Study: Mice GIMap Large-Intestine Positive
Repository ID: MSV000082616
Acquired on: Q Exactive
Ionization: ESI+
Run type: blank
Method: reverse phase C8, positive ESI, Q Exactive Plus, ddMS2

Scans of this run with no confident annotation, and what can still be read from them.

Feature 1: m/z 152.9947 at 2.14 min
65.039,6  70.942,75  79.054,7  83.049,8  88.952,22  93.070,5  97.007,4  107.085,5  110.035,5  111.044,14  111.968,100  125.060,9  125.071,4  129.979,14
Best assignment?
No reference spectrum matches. No confident formula.

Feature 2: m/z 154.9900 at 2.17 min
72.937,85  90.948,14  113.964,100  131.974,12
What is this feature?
Likely inorganic or metal-containing ion. (p = 0.80)

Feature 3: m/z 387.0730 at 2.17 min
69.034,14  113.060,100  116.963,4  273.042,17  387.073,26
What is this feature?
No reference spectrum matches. Candidate ion formulas, none certain: C14H22NaO7P2+ 0.23. Low-mass fragments fit 113.060 C6H9O2+, 69.034 C4H5O+.

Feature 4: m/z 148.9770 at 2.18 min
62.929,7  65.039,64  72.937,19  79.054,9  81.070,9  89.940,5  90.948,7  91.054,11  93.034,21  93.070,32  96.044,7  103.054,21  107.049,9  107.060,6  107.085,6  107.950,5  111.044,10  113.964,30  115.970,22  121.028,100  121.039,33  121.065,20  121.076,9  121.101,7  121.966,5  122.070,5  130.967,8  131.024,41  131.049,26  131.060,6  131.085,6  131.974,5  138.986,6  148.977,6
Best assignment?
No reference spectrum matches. No confident formula.

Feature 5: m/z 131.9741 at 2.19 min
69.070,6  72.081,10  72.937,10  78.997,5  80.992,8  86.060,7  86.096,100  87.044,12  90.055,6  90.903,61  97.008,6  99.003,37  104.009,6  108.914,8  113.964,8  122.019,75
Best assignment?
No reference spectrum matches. No confident formula.

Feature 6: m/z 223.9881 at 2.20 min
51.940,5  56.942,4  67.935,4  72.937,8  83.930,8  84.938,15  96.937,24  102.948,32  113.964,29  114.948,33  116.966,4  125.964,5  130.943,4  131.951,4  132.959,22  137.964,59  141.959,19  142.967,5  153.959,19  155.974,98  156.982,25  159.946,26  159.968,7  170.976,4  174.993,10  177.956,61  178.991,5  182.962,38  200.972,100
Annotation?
Likely inorganic or metal-containing ion. (p = 0.80)

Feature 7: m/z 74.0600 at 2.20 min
56.050,34(C3H6N+)  57.034,19(C3H5O+)  57.045,4  57.070,3  74.060,100(C3H8NO+ (precursor))
What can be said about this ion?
Tentatively Aminoacetone, CC(=O)CN (C3H7NO, [M+H]+). (p = 0.51).
Candidates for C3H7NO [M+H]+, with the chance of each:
Aminoacetone, CC(=O)CN (0.51)
none of these (0.49)

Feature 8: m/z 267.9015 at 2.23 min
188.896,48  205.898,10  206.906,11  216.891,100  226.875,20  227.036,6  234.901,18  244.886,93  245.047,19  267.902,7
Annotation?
Likely inorganic or metal-containing ion. (p = 0.80)

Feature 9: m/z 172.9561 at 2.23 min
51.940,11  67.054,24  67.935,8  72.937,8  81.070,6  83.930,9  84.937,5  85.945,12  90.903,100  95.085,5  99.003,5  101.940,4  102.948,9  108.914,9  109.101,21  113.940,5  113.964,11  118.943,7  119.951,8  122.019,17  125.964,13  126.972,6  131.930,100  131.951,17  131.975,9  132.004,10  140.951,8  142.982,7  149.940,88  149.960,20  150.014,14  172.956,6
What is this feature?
Likely inorganic or metal-containing ion. (p = 0.80)

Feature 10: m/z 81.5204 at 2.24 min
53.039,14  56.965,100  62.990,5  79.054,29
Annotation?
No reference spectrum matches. No confident formula.

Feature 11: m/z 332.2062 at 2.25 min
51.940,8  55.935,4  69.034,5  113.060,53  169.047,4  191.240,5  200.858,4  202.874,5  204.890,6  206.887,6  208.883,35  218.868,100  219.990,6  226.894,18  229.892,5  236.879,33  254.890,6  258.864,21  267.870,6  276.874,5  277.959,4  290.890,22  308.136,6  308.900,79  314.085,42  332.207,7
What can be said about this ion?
Best ion formula, uncertain: C16H30NO6+. This scan alone may not settle the call. Much of the strong signal is not assigned to this ion.

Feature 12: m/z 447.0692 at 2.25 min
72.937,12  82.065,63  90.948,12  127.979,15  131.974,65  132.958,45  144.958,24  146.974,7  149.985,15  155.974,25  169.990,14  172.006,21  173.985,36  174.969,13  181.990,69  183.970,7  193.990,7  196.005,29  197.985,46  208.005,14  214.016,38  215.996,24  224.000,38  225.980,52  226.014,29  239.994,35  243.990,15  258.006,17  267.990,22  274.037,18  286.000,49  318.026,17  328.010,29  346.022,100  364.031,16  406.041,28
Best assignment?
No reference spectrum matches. No confident formula. Neutral losses: C5H7NO3 to 318.026, C8H13NO5 to 243.990. Low-mass fragments fit 82.065 C5H8N+.

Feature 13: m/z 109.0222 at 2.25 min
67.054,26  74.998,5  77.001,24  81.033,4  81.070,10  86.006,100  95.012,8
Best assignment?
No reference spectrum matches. No confident formula.

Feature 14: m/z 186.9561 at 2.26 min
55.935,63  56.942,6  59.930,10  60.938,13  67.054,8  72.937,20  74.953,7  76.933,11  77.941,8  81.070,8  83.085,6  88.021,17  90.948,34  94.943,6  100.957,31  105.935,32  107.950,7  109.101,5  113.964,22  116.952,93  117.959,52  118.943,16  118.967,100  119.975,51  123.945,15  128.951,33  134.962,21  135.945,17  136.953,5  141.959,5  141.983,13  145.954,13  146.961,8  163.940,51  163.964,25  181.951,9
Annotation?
Likely inorganic or metal-containing ion. (p = 0.80)

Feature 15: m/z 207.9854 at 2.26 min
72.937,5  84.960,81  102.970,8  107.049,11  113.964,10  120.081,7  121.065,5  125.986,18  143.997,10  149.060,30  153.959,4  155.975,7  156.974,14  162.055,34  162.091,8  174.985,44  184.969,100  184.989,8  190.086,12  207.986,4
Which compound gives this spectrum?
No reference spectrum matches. No confident formula.
